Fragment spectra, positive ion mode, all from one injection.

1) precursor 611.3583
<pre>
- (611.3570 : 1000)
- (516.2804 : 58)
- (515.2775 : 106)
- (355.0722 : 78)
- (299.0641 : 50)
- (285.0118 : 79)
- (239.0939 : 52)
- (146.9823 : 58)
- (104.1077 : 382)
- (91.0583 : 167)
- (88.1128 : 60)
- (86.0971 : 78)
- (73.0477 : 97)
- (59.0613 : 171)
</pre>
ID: Low-mass fragments fit 104.1077 C5H14NO+, 88.1128 C5H14N+, 86.0971 C5H12N+, 59.0613 C2H7N2+. Commonly read as 104.1077 (choline), 86.0971 (leucine or isoleucine immonium), though other structures fit. No confident formula. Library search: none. Observed at 198 s.

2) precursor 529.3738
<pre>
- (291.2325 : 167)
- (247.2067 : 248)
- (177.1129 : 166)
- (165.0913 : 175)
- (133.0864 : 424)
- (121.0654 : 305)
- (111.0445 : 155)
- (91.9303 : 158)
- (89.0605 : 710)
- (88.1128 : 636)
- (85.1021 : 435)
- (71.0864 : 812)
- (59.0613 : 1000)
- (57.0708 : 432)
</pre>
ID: Low-mass fragments fit 89.0605 C4H9O2+, 88.1128 C5H14N+, 85.1021 C6H13+, 71.0864 C5H11+, 59.0613 C2H7N2+, 57.0708 C4H9+. Commonly read as 89.0605 (polyethylene glycol unit), though other structures fit. No confident formula. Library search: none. Observed at 200 s.

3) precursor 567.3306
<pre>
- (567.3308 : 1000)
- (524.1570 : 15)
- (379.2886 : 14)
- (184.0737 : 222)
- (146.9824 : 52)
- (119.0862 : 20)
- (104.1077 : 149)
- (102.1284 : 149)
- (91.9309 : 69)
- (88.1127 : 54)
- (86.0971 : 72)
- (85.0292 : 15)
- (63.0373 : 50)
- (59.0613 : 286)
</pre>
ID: Low-mass fragments fit 119.0862 C9H11+, 104.1077 C5H14NO+, 102.1284 C6H16N+, 88.1127 C5H14N+, 86.0971 C5H12N+, 85.0292 C4H5O2+, 59.0613 C2H7N2+. Commonly read as 104.1077 (choline), though other structures fit. No confident formula. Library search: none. Observed at 200 s.

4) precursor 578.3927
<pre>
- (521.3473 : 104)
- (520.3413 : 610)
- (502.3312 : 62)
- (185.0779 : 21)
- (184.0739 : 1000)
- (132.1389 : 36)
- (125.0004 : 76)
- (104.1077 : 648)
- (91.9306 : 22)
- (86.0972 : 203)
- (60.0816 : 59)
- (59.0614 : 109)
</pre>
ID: Low-mass fragments fit 104.1077 C5H14NO+, 86.0972 C5H12N+, 60.0816 C3H10N+, 59.0614 C2H7N2+. Commonly read as 104.1077 (choline), though other structures fit. No confident formula. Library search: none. Observed at 195 s.

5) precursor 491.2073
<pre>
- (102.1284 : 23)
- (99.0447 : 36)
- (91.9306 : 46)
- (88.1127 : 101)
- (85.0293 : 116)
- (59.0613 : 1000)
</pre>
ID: Low-mass fragments fit 88.1127 C5H14N+, 85.0293 C4H5O2+, 59.0613 C2H7N2+. No confident formula. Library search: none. Observed at 201 s.

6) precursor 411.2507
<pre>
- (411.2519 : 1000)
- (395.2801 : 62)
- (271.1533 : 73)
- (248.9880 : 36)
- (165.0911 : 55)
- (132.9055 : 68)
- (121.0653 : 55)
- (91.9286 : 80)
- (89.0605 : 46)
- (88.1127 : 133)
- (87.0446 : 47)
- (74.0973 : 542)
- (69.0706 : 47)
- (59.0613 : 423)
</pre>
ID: Composition C21H40KO5+; not identified further. This ion alone may not settle the call. Much of the strong signal is not assigned to this ion. Observed at 200 s.

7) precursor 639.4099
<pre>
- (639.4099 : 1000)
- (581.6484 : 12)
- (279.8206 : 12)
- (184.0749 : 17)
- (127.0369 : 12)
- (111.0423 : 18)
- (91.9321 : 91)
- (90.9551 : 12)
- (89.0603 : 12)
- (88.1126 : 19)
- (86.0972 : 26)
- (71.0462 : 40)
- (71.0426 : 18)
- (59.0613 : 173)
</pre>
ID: Low-mass fragments fit 89.0603 C4H9O2+, 88.1126 C5H14N+, 86.0972 C5H12N+, 59.0613 C2H7N2+. No confident formula. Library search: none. Observed at 191 s.

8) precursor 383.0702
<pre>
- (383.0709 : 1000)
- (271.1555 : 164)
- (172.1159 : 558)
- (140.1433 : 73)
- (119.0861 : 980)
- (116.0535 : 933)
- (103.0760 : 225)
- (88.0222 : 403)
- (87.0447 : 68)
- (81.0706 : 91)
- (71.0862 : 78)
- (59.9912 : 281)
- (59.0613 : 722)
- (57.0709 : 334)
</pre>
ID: Low-mass fragments fit 140.1433 C9H18N+, 119.0861 C9H11+, 87.0447 C4H7O2+, 81.0706 C6H9+, 71.0862 C5H11+, 59.0613 C2H7N2+, 57.0709 C4H9+. No confident formula. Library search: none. Observed at 194 s.

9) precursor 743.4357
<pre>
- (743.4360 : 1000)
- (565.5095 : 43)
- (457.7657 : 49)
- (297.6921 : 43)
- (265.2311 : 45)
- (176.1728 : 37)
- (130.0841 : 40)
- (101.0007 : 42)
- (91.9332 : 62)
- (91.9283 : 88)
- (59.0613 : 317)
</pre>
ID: Composition C37H68KO12+; not identified further. This ion alone may not settle the call. Observed at 188 s.

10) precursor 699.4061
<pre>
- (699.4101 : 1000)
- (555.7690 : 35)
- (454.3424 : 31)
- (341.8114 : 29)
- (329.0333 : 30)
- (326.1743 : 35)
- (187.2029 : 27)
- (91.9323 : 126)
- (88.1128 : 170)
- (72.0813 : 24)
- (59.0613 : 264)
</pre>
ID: Low-mass fragments fit 88.1128 C5H14N+, 72.0813 C4H10N+, 59.0613 C2H7N2+. No confident formula. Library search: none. Observed at 191 s.

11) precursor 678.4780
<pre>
- (678.4800 : 510) <C35H68NO11+ (precursor)>
- (661.4537 : 303) <C35H65O11+>
- (291.2326 : 224) <C19H31O2+>
- (247.2062 : 211) <C17H27O+>
- (177.1128 : 146) <C8H17O4+>
- (165.0918 : 93) <C10H13O2+>
- (147.0806 : 123) <C10H11O+>
- (133.0864 : 528) <C6H13O3+>
- (121.0653 : 180) <C8H9O+>
- (89.0605 : 1000) <C4H9O2+>
- (87.0448 : 180) <C4H7O2+>
- (85.1020 : 210) <C6H13+>
- (71.0864 : 385) <C5H11+>
- (57.0709 : 143) <C4H9+>
</pre>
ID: [M+NH4]+ of C35H64O11; a weak lead is CC(C)CCCCCCc1ccc(OCCOCCOCCOCCOCCOCCOCCOCCOCCOCCO)cc1 or something close to it. Class: Phenol ethers. Confidence 0.52. Observed at 197 s.
Chance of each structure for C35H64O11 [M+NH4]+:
- CCCCCCCCCc1ccc(OCCOCCOCCOCCOCCOCCOCCOCCOCCOCCO)cc1 (0.29)
- CCCCCCC(C)(C)c1ccc(OCCOCCOCCOCCOCCOCCOCCOCCOCCOCCO)cc1 (0.14)
- CC(C)C(C)CC(C)(C)c1ccc(OCCOCCOCCOCCOCCOCCOCCOCCOCCOCCO)cc1 (0.06)
- CC(C)CCCCCCc1ccc(OCCOCCOCCOCCOCCOCCOCCOCCOCCOCCO)cc1 (0.03)
- none of these (0.48)

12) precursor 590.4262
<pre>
- (590.4274 : 429) <C31H60NO9+ (precursor)>
- (574.4044 : 150)
- (573.4014 : 520) <C31H57O9+>
- (447.2604 : 126) <C22H39O9+>
- (291.2326 : 290) <C19H31O2+>
- (247.2064 : 262) <C17H27O+>
- (177.1129 : 151)
- (165.0913 : 146) <C10H13O2+>
- (133.0864 : 495)
- (121.0653 : 305) <C8H9O+>
- (89.0605 : 1000)
- (85.1020 : 245) <C6H13+>
- (71.0864 : 378) <C5H11+>
- (57.0708 : 133) <C4H9+>
</pre>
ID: [M+NH4]+ of C31H56O9; a weak lead is CCCCCCCCCc1ccc(OCCOCCOCCOCCOCCOCCOCCOCCO)cc1 or something close to it. Confidence 0.51. Observed at 199 s.
Chance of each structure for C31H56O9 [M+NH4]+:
- CCCCCCCCCc1ccc(OCCOCCOCCOCCOCCOCCOCCOCCO)cc1 (0.30)
- CCCCCCC(C)(C)c1ccc(OCCOCCOCCOCCOCCOCCOCCOCCO)cc1 (0.15)
- CCC(C)CCC(CC)c1ccc(OCCOCCOCCOCCOCCOCCOCCOCCO)cc1 (0.03)
- none of these (0.52)

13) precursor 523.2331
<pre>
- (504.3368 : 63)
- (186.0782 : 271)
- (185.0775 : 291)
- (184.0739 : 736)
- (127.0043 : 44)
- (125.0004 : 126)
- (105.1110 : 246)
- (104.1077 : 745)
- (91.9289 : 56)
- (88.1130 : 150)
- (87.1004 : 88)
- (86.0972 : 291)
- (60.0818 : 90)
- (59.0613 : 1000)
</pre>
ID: Low-mass fragments fit 104.1077 C5H14NO+, 88.1130 C5H14N+, 86.0972 C5H12N+, 60.0818 C3H10N+, 59.0613 C2H7N2+. Commonly read as 104.1077 (choline), though other structures fit. No confident formula. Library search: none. Observed at 201 s.

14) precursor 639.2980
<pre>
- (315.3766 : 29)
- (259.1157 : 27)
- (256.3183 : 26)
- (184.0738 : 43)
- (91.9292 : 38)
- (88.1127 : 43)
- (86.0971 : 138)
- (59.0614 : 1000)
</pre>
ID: Low-mass fragments fit 86.0971 C5H12N+, 59.0614 C2H7N2+. No confident formula. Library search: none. Observed at 188 s.

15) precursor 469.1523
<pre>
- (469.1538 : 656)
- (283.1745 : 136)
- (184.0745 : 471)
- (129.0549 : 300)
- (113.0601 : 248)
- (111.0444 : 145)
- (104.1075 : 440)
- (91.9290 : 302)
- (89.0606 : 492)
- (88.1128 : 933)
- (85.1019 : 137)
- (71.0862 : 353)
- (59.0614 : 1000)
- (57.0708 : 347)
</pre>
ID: Low-mass fragments fit 104.1075 C5H14NO+, 89.0606 C4H9O2+, 88.1128 C5H14N+, 85.1019 C6H13+, 71.0862 C5H11+, 59.0614 C2H7N2+, 57.0708 C4H9+. Commonly read as 104.1075 (choline), 89.0606 (polyethylene glycol unit), though other structures fit. No confident formula. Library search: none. Observed at 195 s.

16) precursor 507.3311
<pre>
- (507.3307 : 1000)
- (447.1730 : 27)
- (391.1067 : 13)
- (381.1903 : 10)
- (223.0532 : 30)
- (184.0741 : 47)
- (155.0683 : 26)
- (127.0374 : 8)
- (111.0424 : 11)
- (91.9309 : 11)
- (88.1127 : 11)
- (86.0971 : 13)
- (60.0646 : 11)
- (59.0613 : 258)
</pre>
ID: Composition C27H48NaO7+; not identified further. This ion alone may not settle the call. Observed at 200 s.

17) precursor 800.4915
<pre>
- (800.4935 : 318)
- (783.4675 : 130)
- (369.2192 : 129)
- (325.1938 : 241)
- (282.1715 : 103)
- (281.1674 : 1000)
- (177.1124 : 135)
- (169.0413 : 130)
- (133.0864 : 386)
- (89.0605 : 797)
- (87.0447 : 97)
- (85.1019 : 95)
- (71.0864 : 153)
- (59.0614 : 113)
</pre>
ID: Neutral losses: NH3 to 783.4675. Low-mass fragments fit 89.0605 C4H9O2+, 87.0447 C4H7O2+, 85.1019 C6H13+, 71.0864 C5H11+, 59.0614 C2H7N2+. Commonly read as 89.0605 (polyethylene glycol unit), though other structures fit. No confident formula. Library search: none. Observed at 199 s.

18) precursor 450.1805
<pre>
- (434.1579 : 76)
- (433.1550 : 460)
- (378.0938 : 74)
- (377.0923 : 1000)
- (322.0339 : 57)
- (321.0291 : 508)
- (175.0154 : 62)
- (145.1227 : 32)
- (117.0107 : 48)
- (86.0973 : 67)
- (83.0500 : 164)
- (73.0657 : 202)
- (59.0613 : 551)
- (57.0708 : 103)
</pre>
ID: Neutral losses: NH3 to 433.1550. Ranked ion formulas (unconfirmed): C28H24N3O3+ 0.62; C20H28N5O5S+ 0.19; C23H24N5O5+ 0.08. If right, neutral C28H23N3O3, [M+H]+. Assuming C28H24N3O3+: fragments: 433.1550 C28H21N2O3+, 377.0923 C24H13N2O3+, 86.0973 C5H12N+, 83.0500 C5H7O+, 73.0657 C4H9O+, 59.0613 C2H7N2+, 57.0708 C4H9+. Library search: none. Observed at 197 s.

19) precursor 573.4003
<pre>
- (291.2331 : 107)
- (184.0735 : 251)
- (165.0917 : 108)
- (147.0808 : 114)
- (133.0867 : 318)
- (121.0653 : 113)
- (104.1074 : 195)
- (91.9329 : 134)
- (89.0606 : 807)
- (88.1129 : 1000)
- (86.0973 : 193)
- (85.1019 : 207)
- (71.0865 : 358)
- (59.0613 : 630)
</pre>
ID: Low-mass fragments fit 104.1074 C5H14NO+, 89.0606 C4H9O2+, 88.1129 C5H14N+, 86.0973 C5H12N+, 85.1019 C6H13+, 71.0865 C5H11+, 59.0613 C2H7N2+. Commonly read as 104.1074 (choline), 89.0606 (polyethylene glycol unit), though other structures fit. No confident formula. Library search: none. Observed at 198 s.

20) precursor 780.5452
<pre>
- (780.5518 : 397) <C40H78NO13+ (precursor)>
- (763.5198 : 99) <C40H75O13+>
- (305.2477 : 103) <C20H33O2+>
- (261.2220 : 196) <C18H29O+>
- (177.1121 : 88) <C8H17O4+>
- (133.0861 : 403) <C6H13O3+>
- (121.0651 : 196) <C8H9O+>
- (91.9294 : 165)
- (89.0604 : 1000) <C4H9O2+>
- (87.0447 : 203) <C4H7O2+>
- (85.1018 : 259) <C6H13+>
- (71.0862 : 189) <C5H11+>
- (59.0611 : 250)
- (57.0706 : 77) <C4H9+>
</pre>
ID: Best ion formula, uncertain: C40H78NO13+. Confidence 0.66. Observed at 196 s.

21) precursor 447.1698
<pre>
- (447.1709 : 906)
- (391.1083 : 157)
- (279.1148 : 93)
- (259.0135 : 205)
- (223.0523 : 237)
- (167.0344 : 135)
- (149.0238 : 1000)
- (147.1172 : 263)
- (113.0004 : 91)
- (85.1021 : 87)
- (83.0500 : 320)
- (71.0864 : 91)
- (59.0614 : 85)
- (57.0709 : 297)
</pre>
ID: Neutral losses: C4H8 to 391.1083. Low-mass fragments fit 147.1172 C11H15+, 85.1021 C6H13+, 71.0864 C5H11+, 59.0614 C2H7N2+, 57.0709 C4H9+. Ranked ion formulas (unconfirmed): C21H27N4O5S+ 0.14. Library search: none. Observed at 193 s.

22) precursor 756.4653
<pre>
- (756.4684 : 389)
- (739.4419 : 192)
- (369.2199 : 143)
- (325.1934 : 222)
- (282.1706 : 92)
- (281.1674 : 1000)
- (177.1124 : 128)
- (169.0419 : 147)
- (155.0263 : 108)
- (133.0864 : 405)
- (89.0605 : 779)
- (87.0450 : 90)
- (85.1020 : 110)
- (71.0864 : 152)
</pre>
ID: Neutral losses: NH3 to 739.4419. Low-mass fragments fit 89.0605 C4H9O2+, 87.0450 C4H7O2+, 85.1020 C6H13+, 71.0864 C5H11+. Commonly read as 89.0605 (polyethylene glycol unit), though other structures fit. No confident formula. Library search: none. Observed at 201 s.

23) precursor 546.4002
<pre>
- (546.4025 : 446) <C29H56NO8+ (precursor)>
- (530.3788 : 226)
- (529.3749 : 1000) <C29H53O8+>
- (403.2336 : 305) <C20H35O8+>
- (291.2324 : 250) <C19H31O2+>
- (247.2062 : 208) <C17H27O+>
- (184.0740 : 148)
- (177.1128 : 169)
- (165.0914 : 155) <C10H13O2+>
- (133.0864 : 515)
- (121.0653 : 346) <C8H9O+>
- (89.0605 : 828)
- (85.1020 : 198) <C6H13+>
- (71.0864 : 339) <C5H11+>
</pre>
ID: [M+NH4]+ of C29H52O8; a weak lead is CCCCCCCCCc1ccc(OCCOCCOCCOCCOCCOCCOCCO)cc1 or something close to it. Class: Benzene and substituted derivatives. Confidence 0.52. Observed at 200 s.
Chance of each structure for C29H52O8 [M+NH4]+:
- CCCCCCCCCc1ccc(OCCOCCOCCOCCOCCOCCOCCO)cc1 (0.22)
- CCCCCCC(C)(C)c1ccc(OCCOCCOCCOCCOCCOCCOCCO)cc1 (0.18)
- none of these (0.60)

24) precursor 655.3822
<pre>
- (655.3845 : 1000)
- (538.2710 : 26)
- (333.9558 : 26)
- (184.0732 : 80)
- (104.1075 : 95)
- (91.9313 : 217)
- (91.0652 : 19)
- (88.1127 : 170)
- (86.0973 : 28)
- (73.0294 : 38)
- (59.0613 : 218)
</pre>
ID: Low-mass fragments fit 104.1075 C5H14NO+, 88.1127 C5H14N+, 86.0973 C5H12N+, 73.0294 C3H5O2+, 59.0613 C2H7N2+. Commonly read as 104.1075 (choline), though other structures fit. No confident formula. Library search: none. Observed at 193 s.

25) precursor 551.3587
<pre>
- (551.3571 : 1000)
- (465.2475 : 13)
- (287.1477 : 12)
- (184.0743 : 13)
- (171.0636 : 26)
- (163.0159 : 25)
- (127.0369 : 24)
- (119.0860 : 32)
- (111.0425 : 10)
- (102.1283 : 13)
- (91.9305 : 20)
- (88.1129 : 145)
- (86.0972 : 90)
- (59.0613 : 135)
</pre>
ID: Low-mass fragments fit 119.0860 C9H11+, 102.1283 C6H16N+, 88.1129 C5H14N+, 86.0972 C5H12N+, 59.0613 C2H7N2+. No confident formula. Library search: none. Observed at 198 s.

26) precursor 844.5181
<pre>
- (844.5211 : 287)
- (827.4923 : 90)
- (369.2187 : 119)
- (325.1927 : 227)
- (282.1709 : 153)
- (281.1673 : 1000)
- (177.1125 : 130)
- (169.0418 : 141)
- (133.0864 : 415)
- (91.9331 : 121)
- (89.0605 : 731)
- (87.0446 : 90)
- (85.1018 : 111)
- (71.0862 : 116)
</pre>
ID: Low-mass fragments fit 89.0605 C4H9O2+, 87.0446 C4H7O2+, 85.1018 C6H13+, 71.0862 C5H11+. Commonly read as 89.0605 (polyethylene glycol unit), though other structures fit. No confident formula. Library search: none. Observed at 196 s.

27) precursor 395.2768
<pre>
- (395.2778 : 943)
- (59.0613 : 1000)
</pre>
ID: Composition C21H40NaO5+; not identified further. This ion alone may not settle the call. Much of the strong signal is not assigned to this ion. Observed at 193 s.

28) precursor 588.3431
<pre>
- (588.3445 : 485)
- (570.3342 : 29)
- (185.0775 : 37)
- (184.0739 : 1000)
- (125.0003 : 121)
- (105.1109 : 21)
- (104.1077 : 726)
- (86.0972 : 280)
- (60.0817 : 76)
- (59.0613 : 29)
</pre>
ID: Low-mass fragments fit 104.1077 C5H14NO+, 86.0972 C5H12N+, 60.0817 C3H10N+. Commonly read as 104.1077 (choline), though other structures fit. No confident formula. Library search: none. Observed at 190 s.

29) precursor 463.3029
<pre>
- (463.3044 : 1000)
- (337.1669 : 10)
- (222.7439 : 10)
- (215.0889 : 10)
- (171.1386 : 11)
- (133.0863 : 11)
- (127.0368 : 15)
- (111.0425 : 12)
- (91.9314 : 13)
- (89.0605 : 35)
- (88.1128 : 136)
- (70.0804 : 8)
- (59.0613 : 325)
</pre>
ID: Composition C25H44NaO6+; not identified further. This ion alone may not settle the call. Observed at 201 s.

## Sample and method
Organism or sample type: Homo sapiens
MS platform: Q-Exactive
Preparation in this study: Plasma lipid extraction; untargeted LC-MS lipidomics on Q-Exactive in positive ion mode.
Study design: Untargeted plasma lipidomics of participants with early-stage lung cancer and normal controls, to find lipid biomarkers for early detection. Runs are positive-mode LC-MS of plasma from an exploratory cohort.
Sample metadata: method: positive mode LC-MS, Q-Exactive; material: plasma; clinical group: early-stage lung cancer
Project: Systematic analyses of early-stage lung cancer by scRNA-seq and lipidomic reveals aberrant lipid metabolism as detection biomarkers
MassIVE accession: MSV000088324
